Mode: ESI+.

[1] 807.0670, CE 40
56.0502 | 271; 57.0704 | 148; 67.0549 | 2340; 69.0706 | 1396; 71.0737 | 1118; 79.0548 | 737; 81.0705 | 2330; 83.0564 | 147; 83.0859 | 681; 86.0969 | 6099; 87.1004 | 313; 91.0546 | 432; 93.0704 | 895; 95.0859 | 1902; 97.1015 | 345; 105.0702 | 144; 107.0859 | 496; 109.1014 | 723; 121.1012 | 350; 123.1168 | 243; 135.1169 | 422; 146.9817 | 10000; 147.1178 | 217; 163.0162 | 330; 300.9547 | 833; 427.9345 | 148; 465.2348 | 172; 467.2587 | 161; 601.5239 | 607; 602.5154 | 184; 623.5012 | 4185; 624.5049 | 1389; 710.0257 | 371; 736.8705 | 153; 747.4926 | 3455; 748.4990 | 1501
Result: By mass alone: 109.1014 C8H13+, 95.0859 C7H11+, 93.0704 C7H9+, 86.0969 C5H12N+, 83.0859 C6H11+, 81.0705 C6H9+, 79.0548 C6H7+, 69.0706 C5H9+, 67.0549 C5H7+. Formula: undetermined. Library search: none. The spectrum may be mixed. Elutes at 8.8 min.

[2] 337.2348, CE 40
55.0550 | 5242 C4H7+; 57.0343 | 3721 C3H5O+; 57.0706 | 919 C4H9+; 64.9782 | 801; 67.0549 | 9358 C5H7+; 69.0706 | 5717 C5H9+; 71.0861 | 447 C5H11+; 79.0549 | 2204 C6H7+; 81.0705 | 10000 C6H9+; 83.0861 | 3242 C6H11+; 91.0548 | 1370 C7H7+; 93.0704 | 2344 C7H9+; 95.0860 | 8054 C7H11+; 97.0653 | 663 C6H9O+; 97.1017 | 1826 C7H13+; 105.0702 | 1171 C8H9+; 107.0860 | 1506 C8H11+; 109.1015 | 3308 C8H13+; 111.1171 | 429 C8H15+; 119.0858 | 1026 C9H11+; 121.1014 | 1406 C9H13+; 123.1171 | 1610 C9H15+; 133.1015 | 1259 C10H13+; 135.1170 | 876 C10H15+; 137.1326 | 647 C10H17+; 147.1169 | 1017 C11H15+; 149.1329 | 577 C11H17+; 161.1325 | 840 C12H17+; 163.1484 | 589 C12H19+; 175.1479 | 643 C13H19+; 214.2537 | 1117; 245.2265 | 653 C18H29+ (loss of H5NaO4); 263.2369 | 1218 C18H31O+ (loss of H3NaO3); 300.9762 | 349; 323.2354 | 403; 337.2343 | 4550 precursor
Result: Best ion formula, uncertain: C18H34NaO4+. Estimated probability 0.53. The spectrum may be mixed. Elutes at 8.8 min.

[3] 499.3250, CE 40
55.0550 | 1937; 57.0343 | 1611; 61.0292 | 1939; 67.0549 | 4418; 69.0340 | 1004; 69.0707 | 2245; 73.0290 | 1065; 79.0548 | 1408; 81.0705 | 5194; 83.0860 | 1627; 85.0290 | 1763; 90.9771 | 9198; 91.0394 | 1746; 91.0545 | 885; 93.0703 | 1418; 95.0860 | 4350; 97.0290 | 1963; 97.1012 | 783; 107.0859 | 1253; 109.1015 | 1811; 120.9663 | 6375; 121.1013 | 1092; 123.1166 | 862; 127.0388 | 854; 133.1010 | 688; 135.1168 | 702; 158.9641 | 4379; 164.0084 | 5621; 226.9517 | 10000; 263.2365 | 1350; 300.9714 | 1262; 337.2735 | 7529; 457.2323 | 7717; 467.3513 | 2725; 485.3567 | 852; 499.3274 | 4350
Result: Precursor loses C6H10O5 to 337.2735. By mass alone: 135.1168 C10H15+, 133.1010 C10H13+, 123.1166 C9H15+, 121.1013 C9H13+, 109.1015 C8H13+, 107.0859 C8H11+, 97.1012 C7H13+, 97.0290 C5H5O2+, 95.0860 C7H11+, 93.0703 C7H9+, 91.0545 C7H7+, 91.0394 C3H7O3+, 85.0290 C4H5O2+, 83.0860 C6H11+, 81.0705 C6H9+, 79.0548 C6H7+, 73.0290 C3H5O2+, 69.0707 C5H9+, 69.0340 C4H5O+, 67.0549 C5H7+, 61.0292 C2H5O2+, 57.0343 C3H5O+, 55.0550 C4H7+. Formula: undetermined. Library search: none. The spectrum may be mixed. Elutes at 8.8 min.

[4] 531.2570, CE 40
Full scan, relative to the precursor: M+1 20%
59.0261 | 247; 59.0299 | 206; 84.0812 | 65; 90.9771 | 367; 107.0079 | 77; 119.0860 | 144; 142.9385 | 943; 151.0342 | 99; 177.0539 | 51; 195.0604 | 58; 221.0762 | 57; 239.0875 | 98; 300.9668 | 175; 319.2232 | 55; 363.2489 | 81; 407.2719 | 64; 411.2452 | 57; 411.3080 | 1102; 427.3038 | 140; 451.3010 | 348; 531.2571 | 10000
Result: Precursor loses SO3 to 451.3010. By mass alone: 119.0860 C9H11+, 84.0812 C5H10N+. Formula: undetermined. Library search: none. Elutes at 8.9 min.

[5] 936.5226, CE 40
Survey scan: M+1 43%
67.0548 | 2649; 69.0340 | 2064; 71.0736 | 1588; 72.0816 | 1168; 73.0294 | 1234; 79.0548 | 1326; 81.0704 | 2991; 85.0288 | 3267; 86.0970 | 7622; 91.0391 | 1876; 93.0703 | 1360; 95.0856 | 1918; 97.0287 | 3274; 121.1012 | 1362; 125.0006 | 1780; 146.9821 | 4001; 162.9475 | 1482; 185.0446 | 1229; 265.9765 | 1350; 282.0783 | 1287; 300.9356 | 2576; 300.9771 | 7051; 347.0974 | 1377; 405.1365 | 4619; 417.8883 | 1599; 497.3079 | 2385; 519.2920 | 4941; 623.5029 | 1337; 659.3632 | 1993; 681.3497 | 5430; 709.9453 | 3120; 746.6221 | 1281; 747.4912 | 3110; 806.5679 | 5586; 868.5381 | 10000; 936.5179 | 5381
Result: By mass alone: 121.1012 C9H13+, 97.0287 C5H5O2+, 95.0856 C7H11+, 93.0703 C7H9+, 91.0391 C3H7O3+, 86.0970 C5H12N+, 85.0288 C4H5O2+, 81.0704 C6H9+, 79.0548 C6H7+, 72.0816 C4H10N+, 69.0340 C4H5O+, 67.0548 C5H7+. Formula: undetermined. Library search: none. Elutes at 8.9 min.

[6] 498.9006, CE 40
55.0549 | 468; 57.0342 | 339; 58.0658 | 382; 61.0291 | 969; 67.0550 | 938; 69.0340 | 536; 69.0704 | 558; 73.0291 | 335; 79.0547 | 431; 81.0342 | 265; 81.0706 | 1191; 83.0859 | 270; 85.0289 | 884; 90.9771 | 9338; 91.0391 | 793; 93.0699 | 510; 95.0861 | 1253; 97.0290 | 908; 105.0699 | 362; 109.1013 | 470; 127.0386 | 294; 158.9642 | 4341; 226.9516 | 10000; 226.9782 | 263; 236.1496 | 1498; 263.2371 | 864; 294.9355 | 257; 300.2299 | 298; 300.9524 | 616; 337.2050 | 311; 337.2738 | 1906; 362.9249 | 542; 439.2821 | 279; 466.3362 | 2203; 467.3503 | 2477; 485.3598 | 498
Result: By mass alone: 97.0290 C5H5O2+, 95.0861 C7H11+, 93.0699 C7H9+, 91.0391 C3H7O3+, 85.0289 C4H5O2+, 81.0706 C6H9+, 69.0704 C5H9+, 69.0340 C4H5O+, 67.0550 C5H7+, 61.0291 C2H5O2+. Formula: undetermined. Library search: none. The spectrum may be mixed. Elutes at 8.9 min.

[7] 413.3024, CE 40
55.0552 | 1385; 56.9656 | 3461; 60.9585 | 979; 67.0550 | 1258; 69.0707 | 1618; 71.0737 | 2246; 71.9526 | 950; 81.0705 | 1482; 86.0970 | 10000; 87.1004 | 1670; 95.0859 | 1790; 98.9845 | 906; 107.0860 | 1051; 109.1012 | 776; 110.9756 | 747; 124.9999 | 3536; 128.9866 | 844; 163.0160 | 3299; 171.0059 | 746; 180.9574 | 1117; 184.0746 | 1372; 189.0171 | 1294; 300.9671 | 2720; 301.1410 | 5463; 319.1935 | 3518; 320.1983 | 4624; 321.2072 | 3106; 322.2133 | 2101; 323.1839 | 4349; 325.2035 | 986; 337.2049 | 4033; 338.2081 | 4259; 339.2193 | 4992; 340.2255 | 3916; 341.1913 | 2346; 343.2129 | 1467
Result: By mass alone: 109.1012 C8H13+, 107.0860 C8H11+, 95.0859 C7H11+, 86.0970 C5H12N+, 81.0705 C6H9+, 69.0707 C5H9+, 67.0550 C5H7+. Formula: undetermined. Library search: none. The spectrum may be mixed. Elutes at 8.9 min.

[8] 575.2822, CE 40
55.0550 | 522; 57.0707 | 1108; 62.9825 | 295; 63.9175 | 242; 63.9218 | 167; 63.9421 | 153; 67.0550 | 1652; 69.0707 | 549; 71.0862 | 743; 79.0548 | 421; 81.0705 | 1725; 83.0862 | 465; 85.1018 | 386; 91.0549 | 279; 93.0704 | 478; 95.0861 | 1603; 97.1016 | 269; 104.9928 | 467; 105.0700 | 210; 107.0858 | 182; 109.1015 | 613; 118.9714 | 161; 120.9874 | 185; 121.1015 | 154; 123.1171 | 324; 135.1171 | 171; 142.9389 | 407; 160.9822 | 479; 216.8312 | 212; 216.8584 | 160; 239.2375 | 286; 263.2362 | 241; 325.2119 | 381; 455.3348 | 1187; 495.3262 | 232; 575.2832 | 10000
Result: By mass alone: 135.1171 C10H15+, 123.1171 C9H15+, 121.1015 C9H13+, 109.1015 C8H13+, 107.0858 C8H11+, 105.0700 C8H9+, 97.1016 C7H13+, 95.0861 C7H11+, 93.0704 C7H9+, 91.0549 C7H7+, 85.1018 C6H13+, 83.0862 C6H11+, 81.0705 C6H9+, 79.0548 C6H7+, 71.0862 C5H11+, 69.0707 C5H9+, 67.0550 C5H7+, 57.0707 C4H9+, 55.0550 C4H7+. Formula: undetermined. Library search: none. The spectrum may be mixed. Elutes at 8.9 min.

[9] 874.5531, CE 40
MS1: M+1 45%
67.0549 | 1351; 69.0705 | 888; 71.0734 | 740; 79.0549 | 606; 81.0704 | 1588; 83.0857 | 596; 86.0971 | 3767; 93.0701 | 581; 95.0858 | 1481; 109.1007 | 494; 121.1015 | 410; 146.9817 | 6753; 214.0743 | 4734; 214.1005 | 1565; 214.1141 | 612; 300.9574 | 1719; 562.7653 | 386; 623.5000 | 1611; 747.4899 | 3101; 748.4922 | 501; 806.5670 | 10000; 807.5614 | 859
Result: By mass alone: 95.0858 C7H11+, 93.0701 C7H9+, 86.0971 C5H12N+, 83.0857 C6H11+, 81.0704 C6H9+, 79.0549 C6H7+, 69.0705 C5H9+, 67.0549 C5H7+. Formula: undetermined. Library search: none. Elutes at 8.9 min.

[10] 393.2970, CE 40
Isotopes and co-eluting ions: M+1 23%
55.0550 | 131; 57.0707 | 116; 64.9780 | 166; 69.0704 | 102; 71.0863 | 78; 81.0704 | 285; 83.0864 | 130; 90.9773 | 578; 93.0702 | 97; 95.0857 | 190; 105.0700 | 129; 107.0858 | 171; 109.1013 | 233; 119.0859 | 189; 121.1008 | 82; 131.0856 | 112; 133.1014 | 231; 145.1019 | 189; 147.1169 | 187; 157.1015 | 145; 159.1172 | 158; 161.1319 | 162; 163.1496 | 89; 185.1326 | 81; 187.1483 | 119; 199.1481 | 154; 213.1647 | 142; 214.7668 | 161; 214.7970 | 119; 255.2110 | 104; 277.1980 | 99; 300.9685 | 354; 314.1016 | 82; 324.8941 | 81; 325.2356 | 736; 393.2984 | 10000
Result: Precursor loses C5H8 to 325.2356. By mass alone: 159.1172 C12H15+, 157.1015 C12H13+, 147.1169 C11H15+, 145.1019 C11H13+, 133.1014 C10H13+, 131.0856 C10H11+, 121.1008 C9H13+, 119.0859 C9H11+, 109.1013 C8H13+, 107.0858 C8H11+, 105.0700 C8H9+, 95.0857 C7H11+, 93.0702 C7H9+, 83.0864 C6H11+, 81.0704 C6H9+, 71.0863 C5H11+, 69.0704 C5H9+, 57.0707 C4H9+, 55.0550 C4H7+. Formula: undetermined. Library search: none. Elutes at 8.9 min.

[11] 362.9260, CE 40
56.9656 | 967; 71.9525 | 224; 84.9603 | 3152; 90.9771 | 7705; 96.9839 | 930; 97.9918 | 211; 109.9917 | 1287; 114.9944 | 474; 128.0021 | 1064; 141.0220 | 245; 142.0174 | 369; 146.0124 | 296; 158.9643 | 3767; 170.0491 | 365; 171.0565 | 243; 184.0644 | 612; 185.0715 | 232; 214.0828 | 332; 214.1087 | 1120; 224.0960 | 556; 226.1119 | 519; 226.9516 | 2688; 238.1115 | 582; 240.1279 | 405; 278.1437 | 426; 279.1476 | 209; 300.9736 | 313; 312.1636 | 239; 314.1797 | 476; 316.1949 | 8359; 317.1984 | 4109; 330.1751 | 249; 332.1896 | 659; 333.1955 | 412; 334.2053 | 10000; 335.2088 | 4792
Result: Reads as inorganic or metal-containing ion. A better scan would help confirm this. Estimated probability 0.78. The spectrum may be mixed. Elutes at 8.9 min.

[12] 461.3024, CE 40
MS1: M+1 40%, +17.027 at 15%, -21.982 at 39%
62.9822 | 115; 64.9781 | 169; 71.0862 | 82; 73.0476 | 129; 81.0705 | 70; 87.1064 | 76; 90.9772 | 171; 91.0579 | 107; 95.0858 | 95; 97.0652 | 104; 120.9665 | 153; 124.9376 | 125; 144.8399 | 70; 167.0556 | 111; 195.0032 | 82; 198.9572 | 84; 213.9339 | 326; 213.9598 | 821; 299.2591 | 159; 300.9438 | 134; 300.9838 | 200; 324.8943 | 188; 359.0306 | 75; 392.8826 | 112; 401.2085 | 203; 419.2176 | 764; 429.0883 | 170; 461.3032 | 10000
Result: By mass alone: 97.0652 C6H9O+, 95.0858 C7H11+, 81.0705 C6H9+, 71.0862 C5H11+. Formula: undetermined. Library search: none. Elutes at 8.9 min.

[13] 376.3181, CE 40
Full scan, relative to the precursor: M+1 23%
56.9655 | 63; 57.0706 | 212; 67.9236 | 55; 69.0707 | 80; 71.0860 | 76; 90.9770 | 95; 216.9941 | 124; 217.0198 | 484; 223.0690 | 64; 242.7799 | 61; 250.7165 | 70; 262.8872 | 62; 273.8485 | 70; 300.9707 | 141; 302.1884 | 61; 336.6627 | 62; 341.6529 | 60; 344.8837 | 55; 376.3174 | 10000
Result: By mass alone: 71.0860 C5H11+, 69.0707 C5H9+, 57.0706 C4H9+. Formula: undetermined. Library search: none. Elutes at 8.9 min.

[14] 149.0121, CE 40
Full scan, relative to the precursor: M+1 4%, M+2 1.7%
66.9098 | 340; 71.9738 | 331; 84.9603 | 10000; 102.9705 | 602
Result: Reads as inorganic or metal-containing ion. Estimated probability 0.65. Elutes at 8.9 min.

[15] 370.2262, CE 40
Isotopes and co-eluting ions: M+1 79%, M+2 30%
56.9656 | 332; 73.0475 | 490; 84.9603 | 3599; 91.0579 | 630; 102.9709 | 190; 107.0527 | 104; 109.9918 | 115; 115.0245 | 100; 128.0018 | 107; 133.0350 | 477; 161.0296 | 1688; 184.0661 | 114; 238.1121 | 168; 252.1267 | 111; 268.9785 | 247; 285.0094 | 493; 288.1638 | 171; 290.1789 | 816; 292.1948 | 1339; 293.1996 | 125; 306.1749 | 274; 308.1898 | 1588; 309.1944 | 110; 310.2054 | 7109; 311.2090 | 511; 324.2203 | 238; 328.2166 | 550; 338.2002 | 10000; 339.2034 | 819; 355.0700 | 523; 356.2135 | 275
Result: Precursor loses CH4O to 338.2002, C2H4O2 to 310.2054. Formula: undetermined. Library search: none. Elutes at 8.9 min.

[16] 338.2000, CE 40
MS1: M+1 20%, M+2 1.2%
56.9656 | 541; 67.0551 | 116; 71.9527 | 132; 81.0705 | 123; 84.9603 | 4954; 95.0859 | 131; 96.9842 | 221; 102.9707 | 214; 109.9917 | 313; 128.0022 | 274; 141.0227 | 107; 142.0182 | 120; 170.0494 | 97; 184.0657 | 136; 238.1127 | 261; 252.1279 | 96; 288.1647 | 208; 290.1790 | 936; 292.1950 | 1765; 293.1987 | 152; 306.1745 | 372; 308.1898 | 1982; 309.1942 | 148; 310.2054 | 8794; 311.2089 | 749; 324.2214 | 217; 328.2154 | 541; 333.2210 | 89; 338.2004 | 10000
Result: Precursor loses CO to 310.2054, CH2O to 308.1898, CH2O2 to 292.1950. Formula: undetermined. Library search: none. Elutes at 8.9 min.

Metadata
Organism or sample type: Triticum aestivum
Mass spectrometer: Thermo Q Exactive HF-X Orbitrap
This injection: strain: Zhengmai 7698; extract: 80% methanol; method: positive polarity, C18; material: grain; cultivar: ZM7698; sample source: wheat grains
Project: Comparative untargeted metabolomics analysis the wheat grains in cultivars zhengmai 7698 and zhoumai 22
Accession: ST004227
